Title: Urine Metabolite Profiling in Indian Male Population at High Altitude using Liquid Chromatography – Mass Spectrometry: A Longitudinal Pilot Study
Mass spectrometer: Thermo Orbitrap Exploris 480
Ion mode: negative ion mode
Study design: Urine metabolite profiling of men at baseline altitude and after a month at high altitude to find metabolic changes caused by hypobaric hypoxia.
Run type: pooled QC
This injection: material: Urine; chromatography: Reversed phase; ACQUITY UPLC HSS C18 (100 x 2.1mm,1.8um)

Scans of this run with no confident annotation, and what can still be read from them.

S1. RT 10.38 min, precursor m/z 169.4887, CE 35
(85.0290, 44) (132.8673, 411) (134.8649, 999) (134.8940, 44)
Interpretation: Reads as inorganic or metal-containing ion. Confidence 0.80.

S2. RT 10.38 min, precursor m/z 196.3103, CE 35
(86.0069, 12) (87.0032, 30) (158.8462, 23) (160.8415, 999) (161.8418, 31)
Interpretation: Reads as inorganic or metal-containing ion. Confidence 0.80.

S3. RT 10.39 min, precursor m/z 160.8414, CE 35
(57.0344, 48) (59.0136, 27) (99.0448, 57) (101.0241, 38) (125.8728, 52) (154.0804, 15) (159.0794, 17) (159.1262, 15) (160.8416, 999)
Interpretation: Reads as inorganic or metal-containing ion. A better scan would help confirm this. Confidence 0.78.

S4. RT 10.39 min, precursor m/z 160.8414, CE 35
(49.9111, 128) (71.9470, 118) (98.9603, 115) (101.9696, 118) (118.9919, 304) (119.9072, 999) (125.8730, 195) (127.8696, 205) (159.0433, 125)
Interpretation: Reads as inorganic or metal-containing ion. Confidence 0.80.

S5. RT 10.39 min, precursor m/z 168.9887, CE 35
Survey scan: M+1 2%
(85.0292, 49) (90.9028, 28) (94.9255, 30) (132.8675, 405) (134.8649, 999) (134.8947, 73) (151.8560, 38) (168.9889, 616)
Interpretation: Reads as inorganic or metal-containing ion. Confidence 0.80.

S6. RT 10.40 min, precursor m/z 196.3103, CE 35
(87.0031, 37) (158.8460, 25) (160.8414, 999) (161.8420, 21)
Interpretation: Reads as inorganic or metal-containing ion. Confidence 0.80.

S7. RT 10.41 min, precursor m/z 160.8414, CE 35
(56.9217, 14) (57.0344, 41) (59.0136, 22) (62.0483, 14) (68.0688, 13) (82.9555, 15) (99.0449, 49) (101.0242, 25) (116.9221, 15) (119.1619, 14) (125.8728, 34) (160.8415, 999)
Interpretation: Reads as inorganic or metal-containing ion. A better scan would help confirm this. Confidence 0.78.

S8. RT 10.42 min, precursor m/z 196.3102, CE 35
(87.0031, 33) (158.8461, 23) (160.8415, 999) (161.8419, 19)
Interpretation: Reads as inorganic or metal-containing ion. Confidence 0.80.

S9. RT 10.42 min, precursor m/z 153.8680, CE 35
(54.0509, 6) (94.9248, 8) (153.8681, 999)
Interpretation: Reads as inorganic or metal-containing ion. A better scan would help confirm this. Confidence 0.78.

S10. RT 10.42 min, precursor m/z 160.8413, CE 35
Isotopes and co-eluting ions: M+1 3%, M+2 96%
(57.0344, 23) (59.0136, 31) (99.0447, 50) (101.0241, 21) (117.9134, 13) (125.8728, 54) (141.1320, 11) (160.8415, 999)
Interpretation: Reads as inorganic or metal-containing ion. A better scan would help confirm this. Confidence 0.78.

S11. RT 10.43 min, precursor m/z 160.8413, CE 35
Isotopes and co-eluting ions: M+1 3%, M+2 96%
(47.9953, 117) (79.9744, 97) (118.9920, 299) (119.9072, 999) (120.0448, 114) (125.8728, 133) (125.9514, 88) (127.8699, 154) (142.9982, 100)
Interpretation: Reads as inorganic or metal-containing ion. Confidence 0.80.

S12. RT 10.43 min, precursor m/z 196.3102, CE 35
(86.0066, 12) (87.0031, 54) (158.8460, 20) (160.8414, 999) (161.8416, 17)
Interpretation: Reads as inorganic or metal-containing ion. Confidence 0.80.

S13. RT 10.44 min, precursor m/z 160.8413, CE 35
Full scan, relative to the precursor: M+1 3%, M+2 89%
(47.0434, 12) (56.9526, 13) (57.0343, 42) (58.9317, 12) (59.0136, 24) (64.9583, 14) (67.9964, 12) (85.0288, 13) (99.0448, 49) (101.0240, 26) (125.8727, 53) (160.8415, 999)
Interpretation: Reads as inorganic or metal-containing ion. A better scan would help confirm this. Confidence 0.78.

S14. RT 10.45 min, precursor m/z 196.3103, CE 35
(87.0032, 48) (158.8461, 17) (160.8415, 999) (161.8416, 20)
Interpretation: Reads as inorganic or metal-containing ion. Confidence 0.80.

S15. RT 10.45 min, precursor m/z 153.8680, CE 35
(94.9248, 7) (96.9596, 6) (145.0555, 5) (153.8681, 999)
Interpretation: Reads as inorganic or metal-containing ion. A better scan would help confirm this. Confidence 0.78.

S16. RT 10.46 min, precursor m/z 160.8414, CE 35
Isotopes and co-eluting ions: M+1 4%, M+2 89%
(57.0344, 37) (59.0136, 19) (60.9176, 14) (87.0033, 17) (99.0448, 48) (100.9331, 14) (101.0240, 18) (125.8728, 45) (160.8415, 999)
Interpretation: Reads as inorganic or metal-containing ion. A better scan would help confirm this. Confidence 0.78.

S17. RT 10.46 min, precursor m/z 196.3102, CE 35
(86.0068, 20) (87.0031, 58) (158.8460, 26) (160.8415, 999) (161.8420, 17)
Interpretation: Reads as inorganic or metal-containing ion. Confidence 0.80.

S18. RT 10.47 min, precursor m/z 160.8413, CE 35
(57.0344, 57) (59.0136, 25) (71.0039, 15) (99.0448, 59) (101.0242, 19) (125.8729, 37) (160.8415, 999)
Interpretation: Reads as inorganic or metal-containing ion. A better scan would help confirm this. Confidence 0.78.

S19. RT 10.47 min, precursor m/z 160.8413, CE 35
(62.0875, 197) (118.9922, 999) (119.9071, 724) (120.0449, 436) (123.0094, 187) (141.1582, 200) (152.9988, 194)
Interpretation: Reads as inorganic or metal-containing ion. A better scan would help confirm this. Confidence 0.78.
